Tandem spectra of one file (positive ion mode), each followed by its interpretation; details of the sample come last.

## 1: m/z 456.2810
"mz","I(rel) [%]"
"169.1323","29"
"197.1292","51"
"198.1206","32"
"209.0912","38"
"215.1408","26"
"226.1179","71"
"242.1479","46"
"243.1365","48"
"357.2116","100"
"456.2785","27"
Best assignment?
Tentative composition C21H38N5O6+. Confidence 0.59. Observed at 3.3 min.
Annotated peaks: 456.2785 = precursor | 357.2116 = C16H29N4O5+ (loss of C5H9NO) | 243.1365 = C16H19O2+ | 242.1479 = C11H20N3O3+ | 226.1179 = C10H16N3O3+ | 215.1408 = C15H19O+ | 209.0912 = C10H13N2O3+ | 198.1206 = C9H16N3O2+ | 169.1323 = C9H17N2O+

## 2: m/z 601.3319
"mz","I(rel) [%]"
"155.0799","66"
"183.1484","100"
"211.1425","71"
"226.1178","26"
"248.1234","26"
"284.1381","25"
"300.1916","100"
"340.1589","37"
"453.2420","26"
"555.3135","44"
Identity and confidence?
C30H45N6O7+; most likely C30H44N6O7 as [M+H]+. No structure assigned. Confidence 0.79. Observed at 4.2 min.
Annotated peaks: 453.2420 = C20H33N6O6+ | 340.1589 = C14H22N5O5+ | 284.1381 = C16H18N3O2+ | 248.1234 = C9H18N3O5+ | 226.1178 = C10H16N3O3+ | 211.1425 = C11H19N2O2+ | 183.1484 = C10H19N2O+ | 155.0799 = C7H11N2O2+

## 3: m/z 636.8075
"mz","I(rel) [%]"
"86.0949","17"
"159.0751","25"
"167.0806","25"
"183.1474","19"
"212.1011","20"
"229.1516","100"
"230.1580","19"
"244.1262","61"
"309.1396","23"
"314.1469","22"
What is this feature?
Small ions: 86.0949 C5H12N+. Observed at 4.7 min.

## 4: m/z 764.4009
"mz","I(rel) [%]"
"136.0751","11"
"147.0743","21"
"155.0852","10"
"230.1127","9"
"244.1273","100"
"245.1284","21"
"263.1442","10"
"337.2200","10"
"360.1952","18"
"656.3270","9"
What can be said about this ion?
Small ions: 155.0852 C12H11+, 147.0743 C5H11N2O3+. Observed at 5.0 min.

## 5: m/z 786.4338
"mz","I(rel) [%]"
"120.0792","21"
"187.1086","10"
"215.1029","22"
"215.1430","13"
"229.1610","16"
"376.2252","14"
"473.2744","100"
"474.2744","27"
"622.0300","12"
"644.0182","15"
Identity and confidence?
Unknown. Observed at 5.2 min.

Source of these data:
Sample origin: Staphylococcus aureus
MS platform: impact
Study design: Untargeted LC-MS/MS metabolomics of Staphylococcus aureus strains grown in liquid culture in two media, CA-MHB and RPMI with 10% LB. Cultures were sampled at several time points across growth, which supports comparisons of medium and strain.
Method: positive polarity, MS2
Time: 3.0 h
Strain: LAC
Medium: RPMI + 10% LB
Title: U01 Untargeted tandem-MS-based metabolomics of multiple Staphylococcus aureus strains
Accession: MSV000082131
